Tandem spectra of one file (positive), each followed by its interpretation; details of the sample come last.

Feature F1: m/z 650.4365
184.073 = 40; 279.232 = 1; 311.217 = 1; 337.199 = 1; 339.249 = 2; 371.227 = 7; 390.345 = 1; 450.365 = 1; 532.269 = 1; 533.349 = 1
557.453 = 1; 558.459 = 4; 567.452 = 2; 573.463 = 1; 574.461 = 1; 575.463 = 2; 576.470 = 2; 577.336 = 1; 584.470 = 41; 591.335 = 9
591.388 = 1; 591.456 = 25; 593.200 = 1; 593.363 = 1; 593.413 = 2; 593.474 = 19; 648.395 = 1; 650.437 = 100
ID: Ion formula probably C33H65NO9P+. RT = 2.3 min

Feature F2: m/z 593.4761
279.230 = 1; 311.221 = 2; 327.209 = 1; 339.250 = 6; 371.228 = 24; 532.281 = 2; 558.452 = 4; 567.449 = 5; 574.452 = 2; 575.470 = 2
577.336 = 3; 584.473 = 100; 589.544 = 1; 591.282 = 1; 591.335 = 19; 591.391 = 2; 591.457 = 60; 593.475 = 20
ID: Ion formula probably C36H65O6+. Another ion of the same compound would help confirm this. Some main peaks are unassigned, so the spectrum may be mixed. RT = 2.3 min

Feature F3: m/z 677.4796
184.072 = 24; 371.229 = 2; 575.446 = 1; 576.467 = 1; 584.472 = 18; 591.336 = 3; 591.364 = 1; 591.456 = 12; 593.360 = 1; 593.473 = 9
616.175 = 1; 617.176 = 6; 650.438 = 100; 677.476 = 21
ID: Ion formula probably C34H70NaO11+. Another ion of the same compound would help confirm this. Some main peaks are unassigned, so the spectrum may be mixed. RT = 2.3 min

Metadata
Sample: run type: pooled QC
Project: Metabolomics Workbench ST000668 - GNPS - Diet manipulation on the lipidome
Tags: Metabolomics Workbench, ST000668, MS analysis
MassIVE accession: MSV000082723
